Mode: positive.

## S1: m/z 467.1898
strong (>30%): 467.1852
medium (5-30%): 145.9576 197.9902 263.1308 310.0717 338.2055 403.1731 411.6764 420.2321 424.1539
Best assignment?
Ion formula probably C21H32NaO10+. This ion alone may not settle the call. tR 2.5 min.

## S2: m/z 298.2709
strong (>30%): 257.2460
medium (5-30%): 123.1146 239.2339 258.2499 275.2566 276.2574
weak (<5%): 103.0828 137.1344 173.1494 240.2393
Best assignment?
Ion formula probably C18H36NO2+. This scan alone may not settle the call. tR 2.5 min.
Assigned peaks: 123.1146: C9H15+; 239.2339: C16H31O+; 257.2460: C16H33O2+

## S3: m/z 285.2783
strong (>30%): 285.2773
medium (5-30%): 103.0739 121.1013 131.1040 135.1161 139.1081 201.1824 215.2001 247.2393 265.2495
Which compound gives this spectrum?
C18H37O2+; most likely C18H36O2 as [M+H]+. No structure assigned. Class: Fatty Acyls. tR 1.3 min.
Structure candidates for C18H36O2 [M+H]+, most likely first: stearic acid, CCCCCCCCCCCCCCCCCC(=O)O 8%; Methyl heptadecanoate, CCCCCCCCCCCCCCCCC(=O)OC 4%; something else 88%
Assigned peaks: 103.0739: C5H11O2+; 121.1013: C9H13+; 131.1040: C7H15O2+; 135.1161: C10H15+; 201.1824: C12H25O2+; 215.2001: C13H27O2+; 285.2773: precursor

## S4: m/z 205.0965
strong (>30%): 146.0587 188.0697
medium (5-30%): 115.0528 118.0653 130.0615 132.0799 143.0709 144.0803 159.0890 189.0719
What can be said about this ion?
[M+H]+ of C11H12N2O2, probably Tryptophan, NC(Cc1c[nH]c2ccccc12)C(=O)O. Class: Indoles and derivatives. tR 1.3 min.
Structure candidates for C11H12N2O2 [M+H]+, most likely first: Tryptophan, NC(Cc1c[nH]c2ccccc12)C(=O)O 81%; something else 19%
Assigned peaks: 115.0528: C9H7+; 118.0653: C8H8N+; 132.0799: C9H10N+; 144.0803: C10H10N+; 146.0587: C9H8NO+; 159.0890: C10H11N2+ tryptophan immonium; 188.0697: C11H10NO2+

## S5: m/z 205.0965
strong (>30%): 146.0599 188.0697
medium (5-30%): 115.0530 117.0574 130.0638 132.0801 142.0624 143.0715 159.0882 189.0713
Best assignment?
[M+H]+ of C11H12N2O2, probably Tryptophan, NC(Cc1c[nH]c2ccccc12)C(=O)O. Class: Indoles and derivatives. tR 1.3 min.
Structure candidates for C11H12N2O2 [M+H]+, most likely first: Tryptophan, NC(Cc1c[nH]c2ccccc12)C(=O)O 80%; something else 20%
Assigned peaks: 115.0530: C9H7+; 130.0638: C9H8N+ indolylmethyl (quinolinium); 132.0801: C9H10N+; 142.0624: C10H8N+; 146.0599: C9H8NO+; 188.0697: C11H10NO2+

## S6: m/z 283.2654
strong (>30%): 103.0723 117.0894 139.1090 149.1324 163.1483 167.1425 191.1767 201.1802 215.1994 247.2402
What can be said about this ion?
Ion formula probably C18H35O2+. This scan alone may not settle the call. tR 2.1 min.

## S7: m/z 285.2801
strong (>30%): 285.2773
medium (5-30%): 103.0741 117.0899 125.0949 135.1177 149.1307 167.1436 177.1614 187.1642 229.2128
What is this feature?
Ion formula probably C18H37O2+. Class: Fatty Acyls. tR 1.4 min.
Assigned peaks: 103.0741: C5H11O2+; 117.0899: C6H13O2+; 125.0949: C8H13O+; 135.1177: C10H15+; 149.1307: C11H17+; 229.2128: C14H29O2+; 285.2773: precursor

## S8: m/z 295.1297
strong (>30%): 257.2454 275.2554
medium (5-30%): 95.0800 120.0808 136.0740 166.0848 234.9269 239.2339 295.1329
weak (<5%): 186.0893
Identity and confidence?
Ion formula probably C14H19N2O5+. This scan alone may not settle the call. Much of the strong signal is not assigned to this ion. tR 2.0 min.

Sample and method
Organism: Homo sapiens
Instrument: maXis
This injection: material: skin swab
Title: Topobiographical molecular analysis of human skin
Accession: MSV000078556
